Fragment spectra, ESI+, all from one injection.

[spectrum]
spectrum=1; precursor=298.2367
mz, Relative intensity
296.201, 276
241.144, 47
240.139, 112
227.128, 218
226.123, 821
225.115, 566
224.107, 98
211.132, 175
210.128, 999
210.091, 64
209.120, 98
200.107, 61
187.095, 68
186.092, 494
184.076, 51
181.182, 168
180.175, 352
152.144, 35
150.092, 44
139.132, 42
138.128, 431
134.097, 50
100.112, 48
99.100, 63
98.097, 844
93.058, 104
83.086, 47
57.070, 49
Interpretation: C17H32NO3+; most likely C17H31NO3 as [M+H]+. No structure assigned. Some main peaks are unassigned, so the spectrum may be mixed. It comes off at 30.4 min.

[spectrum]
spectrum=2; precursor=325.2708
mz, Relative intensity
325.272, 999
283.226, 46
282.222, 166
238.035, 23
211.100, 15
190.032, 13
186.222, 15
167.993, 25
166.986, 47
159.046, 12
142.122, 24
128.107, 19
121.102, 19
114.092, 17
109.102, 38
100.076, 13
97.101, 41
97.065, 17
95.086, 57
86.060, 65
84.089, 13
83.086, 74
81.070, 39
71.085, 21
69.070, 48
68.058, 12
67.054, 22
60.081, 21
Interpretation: Best ion formula, uncertain: C18H38NaO3+. It comes off at 30.7 min.

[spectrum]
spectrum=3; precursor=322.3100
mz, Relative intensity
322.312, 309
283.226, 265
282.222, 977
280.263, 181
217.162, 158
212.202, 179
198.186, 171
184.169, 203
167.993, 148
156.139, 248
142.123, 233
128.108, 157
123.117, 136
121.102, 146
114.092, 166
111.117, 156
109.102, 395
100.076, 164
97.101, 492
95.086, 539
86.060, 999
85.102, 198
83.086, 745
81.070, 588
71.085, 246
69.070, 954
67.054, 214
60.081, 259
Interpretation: [M+H]+ of C21H39NO; a weak lead is N-propan-2-yloctadeca-9,12-dienamide, CCCCCC=CCC=CCCCCCCCC(=O)NC(C)C or something close to it. Class: Fatty Acyls. It comes off at 30.7 min.
Annotated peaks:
60.081: C3H10N+
67.054: C5H7+
69.070: C5H9+
71.085: C5H11+
81.070: C6H9+
83.086: C6H11+
85.102: C6H13+
86.060: C4H8NO+
95.086: C7H11+
97.101: C7H13+
100.076: C5H10NO+
109.102: C8H13+
111.117: C8H15+
114.092: C6H12NO+
121.102: C9H13+
123.117: C9H15+
128.108: C7H14NO+
142.123: C8H16NO+
156.139: C9H18NO+
184.169: C11H22NO+
198.186: C12H24NO+
212.202: C13H26NO+
280.263: C18H34NO+
322.312: precursor
Structure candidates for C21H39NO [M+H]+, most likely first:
29% N-propan-2-yloctadeca-9,12-dienamide, CCCCCC=CCC=CCCCCCCCC(=O)NC(C)C
4% N-propyloctadeca-9,12-dienamide, CCCCCC=CCC=CCCCCCCCC(=O)NCCC
67% something else

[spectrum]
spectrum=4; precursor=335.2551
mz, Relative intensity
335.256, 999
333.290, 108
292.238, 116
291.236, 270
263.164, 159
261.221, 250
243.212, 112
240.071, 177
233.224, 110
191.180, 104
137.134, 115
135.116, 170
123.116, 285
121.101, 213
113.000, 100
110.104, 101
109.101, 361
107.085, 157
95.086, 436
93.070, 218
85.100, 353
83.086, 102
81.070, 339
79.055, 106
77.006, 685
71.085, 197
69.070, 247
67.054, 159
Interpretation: Fragments with one fitting formula: 121.101 C9H13+, 109.101 C8H13+, 107.085 C8H11+, 95.086 C7H11+, 93.070 C7H9+, 83.086 C6H11+, 81.070 C6H9+, 79.055 C6H7+, 71.085 C5H11+, 69.070 C5H9+, 67.054 C5H7+. Formula: undetermined. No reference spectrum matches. It comes off at 30.7 min.

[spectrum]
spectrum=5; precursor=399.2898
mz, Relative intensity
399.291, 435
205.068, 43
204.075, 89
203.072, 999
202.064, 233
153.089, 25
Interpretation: Candidate ion formulas, none certain: C21H44NaO3S+ (87% of fragment height). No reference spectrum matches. It comes off at 30.9 min.

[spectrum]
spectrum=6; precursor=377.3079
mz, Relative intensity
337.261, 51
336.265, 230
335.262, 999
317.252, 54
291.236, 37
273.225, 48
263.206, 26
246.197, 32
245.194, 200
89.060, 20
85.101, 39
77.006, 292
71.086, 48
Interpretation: Losses from the precursor: C3H6 to 335.262. Candidate ion formulas, none certain: C21H45O3S+ (77% of fragment height). Top candidate: [M+H]+ of C21H44O3S. Assuming C21H45O3S+: fragments: 335.262 C18H39O3S+, 317.252 C18H37O2S+, 273.225 C16H33OS+, 245.194 C14H29OS+, 77.006 C2H5OS+, 71.086 C5H11+. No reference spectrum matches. It comes off at 30.9 min.

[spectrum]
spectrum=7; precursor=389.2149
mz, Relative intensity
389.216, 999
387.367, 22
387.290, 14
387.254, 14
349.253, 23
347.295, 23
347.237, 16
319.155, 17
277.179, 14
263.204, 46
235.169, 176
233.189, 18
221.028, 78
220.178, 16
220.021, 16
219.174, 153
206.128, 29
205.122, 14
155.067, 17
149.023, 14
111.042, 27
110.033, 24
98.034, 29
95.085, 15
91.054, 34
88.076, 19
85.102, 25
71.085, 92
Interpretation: Fragments with one fitting formula: 98.034 C3H4N3O+, 95.085 C7H11+, 91.054 C7H7+, 88.076 C4H10NO+, 85.102 C6H13+, 71.085 C5H11+. Possible markers: 91.054 (benzyl or tropylium). Formula: undetermined. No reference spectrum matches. It comes off at 30.9 min.

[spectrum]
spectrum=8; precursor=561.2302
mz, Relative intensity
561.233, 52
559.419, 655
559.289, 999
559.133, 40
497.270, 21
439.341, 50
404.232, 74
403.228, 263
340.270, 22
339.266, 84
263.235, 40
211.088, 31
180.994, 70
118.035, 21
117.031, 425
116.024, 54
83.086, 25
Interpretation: C28H42NaO6S2+; most likely C28H42O6S2 as [M+Na]+. No structure assigned. Some main peaks are unassigned, so the spectrum may be mixed. It comes off at 31.0 min.

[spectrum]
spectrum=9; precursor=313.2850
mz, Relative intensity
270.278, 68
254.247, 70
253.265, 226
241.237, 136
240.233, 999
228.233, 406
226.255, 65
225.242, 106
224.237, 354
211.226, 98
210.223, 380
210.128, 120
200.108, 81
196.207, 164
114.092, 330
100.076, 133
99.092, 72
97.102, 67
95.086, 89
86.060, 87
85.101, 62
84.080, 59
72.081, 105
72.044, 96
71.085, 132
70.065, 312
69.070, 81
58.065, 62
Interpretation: Losses from the precursor: C2H4O2 to 253.265. Fragments with one fitting formula: 114.092 C6H12NO+, 100.076 C5H10NO+, 99.092 C5H11N2+, 97.102 C7H13+, 95.086 C7H11+, 86.060 C4H8NO+, 85.101 C6H13+, 84.080 C5H10N+, 72.081 C4H10N+, 72.044 C3H6NO+, 71.085 C5H11+, 70.065 C4H8N+, 69.070 C5H9+, 58.065 C3H8N+. Possible markers: 70.065 (proline immonium). Candidate ion formulas, none certain: C18H37N2O2+ (81% of fragment height). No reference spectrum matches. It comes off at 31.1 min.

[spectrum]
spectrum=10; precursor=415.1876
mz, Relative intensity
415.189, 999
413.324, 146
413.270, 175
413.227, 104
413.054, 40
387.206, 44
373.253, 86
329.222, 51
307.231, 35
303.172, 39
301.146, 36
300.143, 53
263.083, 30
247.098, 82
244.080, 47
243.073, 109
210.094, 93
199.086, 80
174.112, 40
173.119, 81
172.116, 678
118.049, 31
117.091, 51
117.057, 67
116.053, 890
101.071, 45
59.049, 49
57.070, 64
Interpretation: Fragments with one fitting formula: 101.071 C4H9N2O+, 59.049 C3H7O+, 57.070 C4H9+. Formula: undetermined. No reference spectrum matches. It comes off at 31.3 min.

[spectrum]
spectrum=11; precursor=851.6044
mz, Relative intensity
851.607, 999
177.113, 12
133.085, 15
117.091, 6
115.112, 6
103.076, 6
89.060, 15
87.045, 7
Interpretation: C43H88NaO14+; most likely C43H88O14 as [M+Na]+. No structure assigned. Class: Organooxygen compounds. Another ion of the same compound would help confirm this. It comes off at 31.3 min.
Annotated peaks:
87.045: C4H7O2+
89.060: C4H9O2+
103.076: C5H11O2+
115.112: C7H15O+
117.091: C6H13O2+
133.085: C6H13O3+
177.113: C8H17O4+
851.607: precursor

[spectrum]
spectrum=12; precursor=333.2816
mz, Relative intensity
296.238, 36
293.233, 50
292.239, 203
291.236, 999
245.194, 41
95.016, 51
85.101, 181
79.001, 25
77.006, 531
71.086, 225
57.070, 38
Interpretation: Losses from the precursor: C3H6 to 291.236. Fragments with one fitting formula: 85.101 C6H13+, 71.086 C5H11+. Candidate ion formulas, none certain: C19H41O2S+ (72% of fragment height). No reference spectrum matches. It comes off at 31.4 min.

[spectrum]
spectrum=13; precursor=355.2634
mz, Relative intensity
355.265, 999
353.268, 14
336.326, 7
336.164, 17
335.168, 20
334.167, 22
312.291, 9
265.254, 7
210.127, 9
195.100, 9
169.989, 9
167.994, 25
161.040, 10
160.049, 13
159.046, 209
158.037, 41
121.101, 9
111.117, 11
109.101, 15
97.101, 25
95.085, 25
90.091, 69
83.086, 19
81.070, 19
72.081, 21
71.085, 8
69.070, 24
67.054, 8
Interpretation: Best ion formula, uncertain: C24H35O2+. The call may need more than this one scan. It comes off at 31.4 min.

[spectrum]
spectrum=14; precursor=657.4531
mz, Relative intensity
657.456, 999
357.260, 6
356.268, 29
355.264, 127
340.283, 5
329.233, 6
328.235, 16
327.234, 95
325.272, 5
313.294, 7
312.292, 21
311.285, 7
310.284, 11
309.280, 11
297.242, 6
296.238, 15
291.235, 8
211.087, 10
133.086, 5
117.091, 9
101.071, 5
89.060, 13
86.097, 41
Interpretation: Fragments with one fitting formula: 89.060 C4H9O2+, 86.097 C5H12N+. Possible markers: 86.097 (leucine or isoleucine immonium). Formula: undetermined. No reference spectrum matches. It comes off at 31.5 min.

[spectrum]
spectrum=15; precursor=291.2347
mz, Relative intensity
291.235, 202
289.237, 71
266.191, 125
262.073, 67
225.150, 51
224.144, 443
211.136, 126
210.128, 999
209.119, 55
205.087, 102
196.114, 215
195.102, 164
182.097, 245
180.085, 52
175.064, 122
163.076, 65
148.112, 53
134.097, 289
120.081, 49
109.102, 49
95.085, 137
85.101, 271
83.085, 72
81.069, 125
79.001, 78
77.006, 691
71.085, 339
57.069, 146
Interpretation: C16H35O2S+; most likely C16H34O2S as [M+H]+. No structure assigned. Some main peaks are unassigned, so the spectrum may be mixed. It comes off at 31.5 min.

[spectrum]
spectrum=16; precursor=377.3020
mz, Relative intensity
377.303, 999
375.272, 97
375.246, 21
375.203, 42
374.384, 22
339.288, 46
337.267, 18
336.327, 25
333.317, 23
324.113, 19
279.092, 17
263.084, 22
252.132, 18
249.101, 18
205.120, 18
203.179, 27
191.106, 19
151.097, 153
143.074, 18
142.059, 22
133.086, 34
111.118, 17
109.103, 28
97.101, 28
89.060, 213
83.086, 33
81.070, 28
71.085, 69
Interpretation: Fragments with one fitting formula: 133.086 C6H13O3+, 97.101 C7H13+, 89.060 C4H9O2+, 83.086 C6H11+, 81.070 C6H9+. Possible markers: 133.086 (polyethylene glycol unit), 89.060 (polyethylene glycol unit). Formula: undetermined. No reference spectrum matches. It comes off at 31.8 min.

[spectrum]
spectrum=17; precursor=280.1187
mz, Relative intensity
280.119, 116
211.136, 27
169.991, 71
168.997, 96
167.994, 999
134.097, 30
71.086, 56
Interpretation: C15H22NS2+; most likely C15H21NS2 as [M+H]+. No structure assigned. It comes off at 31.9 min.
Annotated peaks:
71.086: C5H11+
167.994: C7H6NS2+
280.119: precursor
Structure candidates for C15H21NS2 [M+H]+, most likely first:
6% CCCCCCC(C)Sc1nc2ccccc2s1 (in silico)
6% 2-octylsulfanyl-1,3-benzothiazole, CCCCCCCCSc1nc2ccccc2s1 (in silico)
4% 2-(2-ethylhexylsulfanyl)-1,3-benzothiazole, CCCCC(CC)CSc1nc2ccccc2s1
84% something else

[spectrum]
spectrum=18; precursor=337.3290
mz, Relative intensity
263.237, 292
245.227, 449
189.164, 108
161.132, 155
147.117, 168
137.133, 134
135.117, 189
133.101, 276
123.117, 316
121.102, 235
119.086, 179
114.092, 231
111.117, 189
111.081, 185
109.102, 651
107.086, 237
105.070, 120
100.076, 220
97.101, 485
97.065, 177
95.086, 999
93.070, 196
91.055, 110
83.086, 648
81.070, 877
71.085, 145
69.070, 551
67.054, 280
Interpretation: A weak lead: FA 22:2 amide, C22H41NO, [M+H]+. The selected precursor is its M+1 isotope peak. It comes off at 31.9 min.

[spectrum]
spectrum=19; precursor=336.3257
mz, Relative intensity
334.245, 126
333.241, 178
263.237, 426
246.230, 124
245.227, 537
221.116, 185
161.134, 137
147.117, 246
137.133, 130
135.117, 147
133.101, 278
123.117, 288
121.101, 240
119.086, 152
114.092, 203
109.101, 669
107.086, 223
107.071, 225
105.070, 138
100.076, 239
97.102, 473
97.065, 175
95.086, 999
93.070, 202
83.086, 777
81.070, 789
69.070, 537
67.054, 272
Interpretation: Ion formula C22H42NO+; adduct and structure open. It comes off at 32.0 min.
Annotated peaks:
67.054: C5H7+
69.070: C5H9+
81.070: C6H9+
83.086: C6H11+
93.070: C7H9+
95.086: C7H11+
97.065: C6H9O+
97.102: C7H13+
100.076: C5H10NO+
105.070: C8H9+
107.086: C8H11+
109.101: C8H13+
114.092: C6H12NO+
119.086: C9H11+
121.101: C9H13+
123.117: C9H15+
133.101: C10H13+
135.117: C10H15+
137.133: C10H17+
147.117: C11H15+
161.134: C12H17+
263.237: C18H31O+

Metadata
Sample origin: Pseudomonas fluorescens
Instrument: maXis
Preparation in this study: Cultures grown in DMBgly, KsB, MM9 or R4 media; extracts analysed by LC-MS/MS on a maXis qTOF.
Strain: Pf0-1 LK194 Gac+
Medium: DMBgly
Title: Dataset Creation from GNPS Molcular Networking - Pseudomonas, streptomycetes, and Nocardia spp.
Keywords: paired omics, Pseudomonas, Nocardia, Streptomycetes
